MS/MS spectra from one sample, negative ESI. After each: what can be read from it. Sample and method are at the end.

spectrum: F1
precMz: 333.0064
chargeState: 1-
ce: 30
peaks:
  253.0500: 100  # C15H9O4- (loss of SO3)
  254.0535: 8
  255.0614: 64
Annotation: C15H9O7S-; most likely C15H10O7S as [M-H]-. No structure assigned. (p = 0.84). Retention time: 3.9 min.
Ranked candidates for C15H10O7S [M-H]-: Daidzein 4'-sulfate, O=c1c(-c2ccc(OS(=O)(=O)O)cc2)coc2cc(O)ccc12 5%; (8-hydroxy-4-oxo-2-phenylchromen-7-yl) hydrogen sulfate, O=c1cc(-c2ccccc2)oc2c(O)c(OS(=O)(=O)O)ccc12 5%; O=c1cc(-c2ccc(OS(=O)(=O)O)c(O)c2)oc2ccccc12 (in silico) 3%; not listed 87%

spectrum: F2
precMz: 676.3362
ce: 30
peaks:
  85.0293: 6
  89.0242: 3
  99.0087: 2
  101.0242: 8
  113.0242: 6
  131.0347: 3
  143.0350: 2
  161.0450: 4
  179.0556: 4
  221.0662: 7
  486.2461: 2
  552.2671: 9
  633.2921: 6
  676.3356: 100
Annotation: No formula scored well. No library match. Retention time: 3.8 min.

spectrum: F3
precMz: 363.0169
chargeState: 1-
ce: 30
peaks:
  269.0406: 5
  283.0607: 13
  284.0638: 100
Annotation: Ion formula C16H11O8S-; adduct and structure open. This scan alone may not settle the call. Much of the strong signal is not assigned to this ion. Retention time: 3.9 min.

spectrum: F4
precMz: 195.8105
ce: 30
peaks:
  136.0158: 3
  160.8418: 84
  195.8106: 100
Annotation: Reads as inorganic or metal-containing ion. (p = 0.65). Retention time: 3.7 min.

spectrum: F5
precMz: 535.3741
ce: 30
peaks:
  57.0345: 1  # C3H5O-
  85.0294: 6  # C4H5O2-
  99.0450: 1  # C5H7O2-
  101.0243: 1  # C4H5O3-
  111.0090: 1  # C5H3O3-
  113.0242: 1  # C5H5O3-
  129.0192: 3  # C5H5O4-
  145.0981: 12  # C6H13N2O2-
  147.0298: 2  # C5H7O5-
  167.0347: 2  # C8H7O4-
  191.0200: 1
  193.0514: 1
  391.2703: 1
  535.3754: 100  # precursor
Annotation: C30H51N2O6-; most likely C30H52N2O6 as [M-H]-. No structure assigned. This scan alone may not settle the call. (p = 0.71). Retention time: 3.8 min.
Ranked candidates for C30H52N2O6 [M-H]-: CC(CCC(=O)NCCCCC(N)C(=O)O)C1CCC2C3C(O)CC4CC(O)CCC4(C)C3CC(O)C12C (in silico) 9%; Lys-CA, CC(CCC(=O)NC(CCCCN)C(=O)O)C1CCC2C3C(O)CC4CC(O)CCC4(C)C3CC(O)C12C 8%; not listed 83%

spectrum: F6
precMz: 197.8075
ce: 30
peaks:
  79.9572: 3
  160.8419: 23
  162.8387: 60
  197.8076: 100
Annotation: Reads as inorganic or metal-containing ion. This scan alone may not settle the call. (p = 0.78). Retention time: 3.8 min.

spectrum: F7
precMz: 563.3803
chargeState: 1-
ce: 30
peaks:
  131.0818: 1  # C5H11N2O2-
  173.1040: 6  # C6H13N4O2-
  521.3583: 11  # C29H49N2O6- (loss of CH2N2)
  546.3526: 1  # C30H48N3O6- (loss of NH3)
  563.3797: 100  # precursor
Annotation: Likely Arg-CA, CC(CCC(=O)NC(CCCNC(=N)N)C(=O)O)C1CCC2C3C(O)CC4CC(O)CCC4(C)C3CC(O)C12C or a close isomer (C30H52N4O6, [M-H]-). Likely class: Steroids and steroid derivatives. (p = 0.88). Retention time: 3.9 min.

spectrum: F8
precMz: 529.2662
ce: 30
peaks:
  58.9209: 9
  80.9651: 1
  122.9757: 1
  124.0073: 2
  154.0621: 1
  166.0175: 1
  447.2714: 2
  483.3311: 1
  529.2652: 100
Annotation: Best ion formula, uncertain: C26H42NO8S-. The selected precursor is its M+1 isotope peak. Retention time: 3.8 min.

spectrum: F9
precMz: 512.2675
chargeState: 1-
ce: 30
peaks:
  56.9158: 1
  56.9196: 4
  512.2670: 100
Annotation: Best ion formula, uncertain: C26H42NO7S-. This ion alone may not settle the call. Retention time: 3.9 min.

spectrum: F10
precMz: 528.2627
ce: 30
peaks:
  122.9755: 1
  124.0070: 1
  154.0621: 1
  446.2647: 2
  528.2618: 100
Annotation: Best ion formula, uncertain: C26H42NO8S-. This scan alone may not settle the call. Retention time: 3.8 min.

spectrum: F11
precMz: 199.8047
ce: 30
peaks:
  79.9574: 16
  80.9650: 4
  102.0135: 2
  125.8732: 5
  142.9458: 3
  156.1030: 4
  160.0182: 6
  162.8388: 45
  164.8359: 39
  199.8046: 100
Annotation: Reads as inorganic or metal-containing ion. (p = 0.80). Retention time: 3.8 min.

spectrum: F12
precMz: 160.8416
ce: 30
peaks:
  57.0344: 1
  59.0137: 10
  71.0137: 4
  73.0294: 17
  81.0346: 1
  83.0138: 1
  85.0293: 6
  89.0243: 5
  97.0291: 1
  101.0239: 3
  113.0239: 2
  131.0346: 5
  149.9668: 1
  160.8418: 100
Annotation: No formula scored well. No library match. Retention time: 3.8 min.

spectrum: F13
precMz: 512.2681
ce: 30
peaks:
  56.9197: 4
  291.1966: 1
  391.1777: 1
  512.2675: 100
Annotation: Best ion formula, uncertain: C26H42NO7S-. This ion alone may not settle the call. Retention time: 3.8 min.

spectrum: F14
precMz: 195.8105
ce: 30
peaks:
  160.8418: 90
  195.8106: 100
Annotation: Reads as inorganic or metal-containing ion. This scan alone may not settle the call. (p = 0.78). Retention time: 3.8 min.

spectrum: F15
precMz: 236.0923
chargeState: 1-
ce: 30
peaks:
  79.9574: 5
  80.9651: 9
  88.0402: 100  # C3H6NO2-
  89.0371: 4
  89.0435: 28
  91.0553: 5  # C7H7-
  92.0587: 5
  147.0458: 5  # C9H7O2- (loss of C3H7NO2)
  148.0479: 10
  165.0750: 6
  236.0926: 7  # precursor
Annotation: Tentatively N-lactoyl-phenylalanine, CC(O)C(=O)NC(Cc1ccccc1)C(=O)O or a related isomer (C12H15NO4, [M-H]-). This scan alone may not settle the call. (p = 0.69). Retention time: 3.8 min.
Ranked candidates for C12H15NO4 [M-H]-: N-lactoyl-phenylalanine, CC(O)C(=O)NC(Cc1ccccc1)C(=O)O 44%; 1-carboxyethylphenylalanine, CC(NC(Cc1ccccc1)C(=O)O)C(=O)O 10%; 2-[(2-methoxyacetyl)amino]-3-phenylpropanoic acid, COCC(=O)NC(Cc1ccccc1)C(=O)O 3%; not listed 43%

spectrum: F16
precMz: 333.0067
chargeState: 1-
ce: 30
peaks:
  253.0501: 100  # C15H9O4- (loss of SO3)
  254.0537: 19
  255.0559: 40
Annotation: C15H9O7S-; most likely C15H10O7S as [M-H]-. No structure assigned. (p = 0.84). Retention time: 3.8 min.
Ranked candidates for C15H10O7S [M-H]-: Daidzein 4'-sulfate, O=c1c(-c2ccc(OS(=O)(=O)O)cc2)coc2cc(O)ccc12 5%; (8-hydroxy-4-oxo-2-phenylchromen-7-yl) hydrogen sulfate, O=c1cc(-c2ccccc2)oc2c(O)c(OS(=O)(=O)O)ccc12 5%; O=c1cc(-c2ccc(OS(=O)(=O)O)c(O)c2)oc2ccccc12 (in silico) 3%; not listed 87%

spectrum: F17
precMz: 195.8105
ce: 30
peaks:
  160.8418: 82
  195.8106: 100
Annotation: Reads as inorganic or metal-containing ion. (p = 0.65). Retention time: 3.9 min.

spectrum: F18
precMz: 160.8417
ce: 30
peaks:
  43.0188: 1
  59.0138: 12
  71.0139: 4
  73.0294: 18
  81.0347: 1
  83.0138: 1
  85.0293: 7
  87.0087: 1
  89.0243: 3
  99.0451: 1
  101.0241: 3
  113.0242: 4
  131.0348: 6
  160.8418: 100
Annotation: No formula scored well. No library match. Retention time: 3.7 min.

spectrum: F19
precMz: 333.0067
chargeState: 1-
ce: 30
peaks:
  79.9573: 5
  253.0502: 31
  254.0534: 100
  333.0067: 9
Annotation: Best ion formula, uncertain: C15H9O7S-. This scan alone may not settle the call. Much of the strong signal is not assigned to this ion. Retention time: 3.8 min.

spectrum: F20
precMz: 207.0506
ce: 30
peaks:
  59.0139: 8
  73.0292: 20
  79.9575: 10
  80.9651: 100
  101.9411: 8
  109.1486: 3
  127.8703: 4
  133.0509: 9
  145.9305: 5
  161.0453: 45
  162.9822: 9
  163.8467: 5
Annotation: Ion formula C7H11O7-; adduct and structure open. Much of the strong signal is not assigned to this ion. Retention time: 3.8 min.

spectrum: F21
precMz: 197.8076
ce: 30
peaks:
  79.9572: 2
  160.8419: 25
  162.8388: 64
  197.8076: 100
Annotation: Reads as inorganic or metal-containing ion. This scan alone may not settle the call. (p = 0.78). Retention time: 3.7 min.

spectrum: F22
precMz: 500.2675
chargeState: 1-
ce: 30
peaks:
  80.9650: 51  # HO3S-
  96.9600: 100  # HO4S-
  128.0352: 66  # C5H6NO3-
  358.9993: 58
  398.7943: 48
Annotation: Best ion formula, uncertain: C25H42NO7S-. This scan alone may not settle the call. (p = 0.73). Retention time: 3.8 min.

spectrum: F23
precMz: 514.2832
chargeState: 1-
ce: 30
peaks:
  61.9882: 55
  80.9651: 100  # HO3S-
  96.9602: 54  # HO4S-
  497.8634: 39
Annotation: Best ion formula, uncertain: C26H44NO7S-. (p = 0.86). Retention time: 3.8 min.

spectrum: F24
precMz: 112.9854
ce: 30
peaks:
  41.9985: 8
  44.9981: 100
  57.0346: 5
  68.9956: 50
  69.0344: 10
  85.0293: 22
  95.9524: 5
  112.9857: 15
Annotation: C2F3O2-; most likely C2HF3O2 as [M-H]-. No structure assigned. Much of the strong signal is not assigned to this ion. Retention time: 3.8 min.

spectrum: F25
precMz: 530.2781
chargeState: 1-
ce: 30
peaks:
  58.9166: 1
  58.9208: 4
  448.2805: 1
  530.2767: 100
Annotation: Best ion formula, uncertain: C26H44NO8S-. This scan alone may not settle the call. Retention time: 3.8 min.

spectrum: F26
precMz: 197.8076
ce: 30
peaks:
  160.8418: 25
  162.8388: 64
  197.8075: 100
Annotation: Reads as inorganic or metal-containing ion. This scan alone may not settle the call. (p = 0.78). Retention time: 3.9 min.

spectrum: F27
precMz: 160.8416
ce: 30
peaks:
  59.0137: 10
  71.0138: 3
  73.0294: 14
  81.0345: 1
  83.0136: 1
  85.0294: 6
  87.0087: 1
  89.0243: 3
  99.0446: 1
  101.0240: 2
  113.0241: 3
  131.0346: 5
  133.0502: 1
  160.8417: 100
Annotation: No formula scored well. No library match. Retention time: 3.8 min.

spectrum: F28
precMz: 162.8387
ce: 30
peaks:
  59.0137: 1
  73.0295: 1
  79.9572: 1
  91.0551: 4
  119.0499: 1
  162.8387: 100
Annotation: No formula scored well. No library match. Retention time: 3.7 min.

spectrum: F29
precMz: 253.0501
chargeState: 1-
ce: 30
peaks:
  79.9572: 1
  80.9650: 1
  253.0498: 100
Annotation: Best ion formula, uncertain: C15H9O4-. Possibly formed in the source. Retention time: 3.9 min.

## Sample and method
Organism: Mus musculus
Instrument: Thermo Orbitrap Exploris 120
Dose: 24 mg/kg
Material: ileal contents
Strain: C57BL/6J
Time: 8 weeks
Extract: 80% methanol-water
Treatment: sodium fluoride (gavage)
Study: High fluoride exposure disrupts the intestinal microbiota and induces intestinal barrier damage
